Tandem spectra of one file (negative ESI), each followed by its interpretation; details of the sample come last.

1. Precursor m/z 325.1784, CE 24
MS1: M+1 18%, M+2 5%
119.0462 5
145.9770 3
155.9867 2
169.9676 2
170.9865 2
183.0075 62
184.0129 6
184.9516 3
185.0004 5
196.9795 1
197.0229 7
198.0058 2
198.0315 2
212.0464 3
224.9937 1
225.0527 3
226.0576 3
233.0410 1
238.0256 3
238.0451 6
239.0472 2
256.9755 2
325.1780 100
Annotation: Reads as iron adduct ion (FeC12H33N2O4-). Retention time: 1285 s.

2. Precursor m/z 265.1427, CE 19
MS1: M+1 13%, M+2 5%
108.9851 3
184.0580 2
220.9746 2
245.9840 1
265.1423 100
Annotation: Best ion formula, uncertain: C15H21O4-. Retention time: 1285 s.

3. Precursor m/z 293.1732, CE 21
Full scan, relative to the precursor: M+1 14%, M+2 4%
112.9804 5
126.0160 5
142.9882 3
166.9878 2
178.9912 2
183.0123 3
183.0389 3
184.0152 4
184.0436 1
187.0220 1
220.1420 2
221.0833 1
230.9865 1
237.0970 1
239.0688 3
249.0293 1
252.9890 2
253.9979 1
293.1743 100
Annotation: Best ion formula, uncertain: C17H25O4-. A better scan would help confirm this. Retention time: 1297 s.

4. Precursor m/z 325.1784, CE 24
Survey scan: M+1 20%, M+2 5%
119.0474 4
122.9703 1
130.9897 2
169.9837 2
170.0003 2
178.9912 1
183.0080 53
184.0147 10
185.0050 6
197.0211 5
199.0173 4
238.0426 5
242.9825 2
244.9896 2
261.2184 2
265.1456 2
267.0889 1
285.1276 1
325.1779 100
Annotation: Tentative formulas, best first: C21H25O3- 0.62. If right, neutral C21H26O3, [M-H]-. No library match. Retention time: 1274 s.

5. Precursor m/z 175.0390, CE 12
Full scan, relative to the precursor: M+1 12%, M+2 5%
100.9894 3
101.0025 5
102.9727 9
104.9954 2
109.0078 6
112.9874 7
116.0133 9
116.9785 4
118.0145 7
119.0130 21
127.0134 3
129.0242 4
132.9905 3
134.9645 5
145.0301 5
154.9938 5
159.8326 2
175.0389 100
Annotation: Reads as calcium adduct ion (CaC4H11N2O3-). A better scan would help confirm this. Retention time: 1298 s.

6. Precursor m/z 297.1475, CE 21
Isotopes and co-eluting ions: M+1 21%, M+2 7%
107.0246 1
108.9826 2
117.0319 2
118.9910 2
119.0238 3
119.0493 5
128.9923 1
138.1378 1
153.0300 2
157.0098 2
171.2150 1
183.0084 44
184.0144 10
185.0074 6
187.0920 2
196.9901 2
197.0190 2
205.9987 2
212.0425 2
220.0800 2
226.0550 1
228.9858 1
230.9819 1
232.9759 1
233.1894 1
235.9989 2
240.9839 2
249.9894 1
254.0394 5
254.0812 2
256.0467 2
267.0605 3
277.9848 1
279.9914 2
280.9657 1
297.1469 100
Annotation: Ion C19H21O3-, likely [M-H]- of C19H22O3; structure open. Retention time: 1283 s.

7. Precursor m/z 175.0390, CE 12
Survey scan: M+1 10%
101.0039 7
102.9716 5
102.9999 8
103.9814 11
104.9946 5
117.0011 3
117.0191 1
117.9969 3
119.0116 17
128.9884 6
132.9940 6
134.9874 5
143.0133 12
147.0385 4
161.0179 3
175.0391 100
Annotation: Best ion formula, uncertain: C10H7O3-. Retention time: 1290 s.

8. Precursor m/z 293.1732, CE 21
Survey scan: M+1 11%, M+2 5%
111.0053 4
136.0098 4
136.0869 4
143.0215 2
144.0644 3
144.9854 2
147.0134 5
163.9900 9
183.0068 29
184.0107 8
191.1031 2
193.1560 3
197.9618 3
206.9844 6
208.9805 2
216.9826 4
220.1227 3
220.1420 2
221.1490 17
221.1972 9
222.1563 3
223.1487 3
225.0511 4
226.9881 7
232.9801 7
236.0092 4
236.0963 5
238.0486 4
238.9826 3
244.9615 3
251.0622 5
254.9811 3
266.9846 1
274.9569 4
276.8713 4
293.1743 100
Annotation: Best ion formula, uncertain: C17H25O4-. Retention time: 1274 s.

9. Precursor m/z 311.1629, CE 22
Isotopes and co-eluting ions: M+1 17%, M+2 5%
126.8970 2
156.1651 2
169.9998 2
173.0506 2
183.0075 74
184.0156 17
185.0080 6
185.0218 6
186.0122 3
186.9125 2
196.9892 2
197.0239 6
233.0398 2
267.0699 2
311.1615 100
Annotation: Tentative formulas, best first: C20H23O3- 0.88. If right, neutral C20H24O3, [M-H]-. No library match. Retention time: 1318 s.

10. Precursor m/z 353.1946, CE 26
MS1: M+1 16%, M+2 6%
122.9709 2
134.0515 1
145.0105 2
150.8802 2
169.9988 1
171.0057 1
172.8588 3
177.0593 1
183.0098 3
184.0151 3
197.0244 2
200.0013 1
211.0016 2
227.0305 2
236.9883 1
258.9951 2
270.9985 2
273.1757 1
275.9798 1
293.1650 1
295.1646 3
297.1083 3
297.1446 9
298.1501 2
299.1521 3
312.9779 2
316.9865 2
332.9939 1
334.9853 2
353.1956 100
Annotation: Best ion formula, uncertain: C19H29O6-. This ion alone may not settle the call. Retention time: 1289 s.

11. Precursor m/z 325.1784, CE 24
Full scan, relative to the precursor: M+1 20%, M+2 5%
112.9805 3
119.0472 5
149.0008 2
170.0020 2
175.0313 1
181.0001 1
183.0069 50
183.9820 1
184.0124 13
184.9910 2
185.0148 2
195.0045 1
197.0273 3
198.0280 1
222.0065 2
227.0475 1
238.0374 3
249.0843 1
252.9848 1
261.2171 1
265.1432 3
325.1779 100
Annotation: Reads as iron adduct ion (FeC12H33N2O4-). Retention time: 1319 s.

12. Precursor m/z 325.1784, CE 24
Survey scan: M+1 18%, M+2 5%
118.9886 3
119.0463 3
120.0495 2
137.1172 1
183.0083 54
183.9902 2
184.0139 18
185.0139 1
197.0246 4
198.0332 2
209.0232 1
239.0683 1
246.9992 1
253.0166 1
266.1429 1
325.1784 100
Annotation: Reads as iron adduct ion (FeC12H33N2O4-). Retention time: 1308 s.

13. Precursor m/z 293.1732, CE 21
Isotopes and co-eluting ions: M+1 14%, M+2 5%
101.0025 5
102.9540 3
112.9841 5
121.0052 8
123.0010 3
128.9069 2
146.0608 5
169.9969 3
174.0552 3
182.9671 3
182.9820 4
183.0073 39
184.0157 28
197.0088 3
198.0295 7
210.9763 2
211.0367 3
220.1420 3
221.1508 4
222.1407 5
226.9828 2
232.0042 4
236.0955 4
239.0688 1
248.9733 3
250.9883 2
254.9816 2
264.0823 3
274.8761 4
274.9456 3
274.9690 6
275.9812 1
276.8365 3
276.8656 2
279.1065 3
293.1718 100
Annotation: Best ion formula, uncertain: C17H25O4-. Retention time: 1309 s.

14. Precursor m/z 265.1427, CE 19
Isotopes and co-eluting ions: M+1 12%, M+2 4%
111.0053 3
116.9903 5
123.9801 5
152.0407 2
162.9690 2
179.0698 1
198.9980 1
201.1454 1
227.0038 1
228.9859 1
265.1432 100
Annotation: Best ion formula, uncertain: C15H21O4-. Retention time: 1308 s.

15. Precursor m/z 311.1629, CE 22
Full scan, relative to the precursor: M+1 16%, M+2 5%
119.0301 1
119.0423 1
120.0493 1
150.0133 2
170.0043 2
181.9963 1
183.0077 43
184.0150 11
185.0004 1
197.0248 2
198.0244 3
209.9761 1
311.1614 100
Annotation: Tentative formulas, best first: C20H23O3- 0.65. If right, neutral C20H24O3, [M-H]-. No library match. Retention time: 1285 s.

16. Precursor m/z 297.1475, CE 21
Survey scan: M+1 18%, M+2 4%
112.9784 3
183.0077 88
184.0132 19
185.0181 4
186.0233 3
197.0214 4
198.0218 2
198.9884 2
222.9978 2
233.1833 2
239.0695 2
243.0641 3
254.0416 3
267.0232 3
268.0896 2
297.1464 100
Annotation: Tentative formulas, best first: C19H21O3- 0.35. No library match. Retention time: 1306 s.

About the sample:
Species: Homo sapiens
Mass spectrometer: Agilent 6550 QTOF
Run details: method: HILIC negative mode; material: follicular fluid; fertility status: Control; sample source: Follicular fluid
Dataset: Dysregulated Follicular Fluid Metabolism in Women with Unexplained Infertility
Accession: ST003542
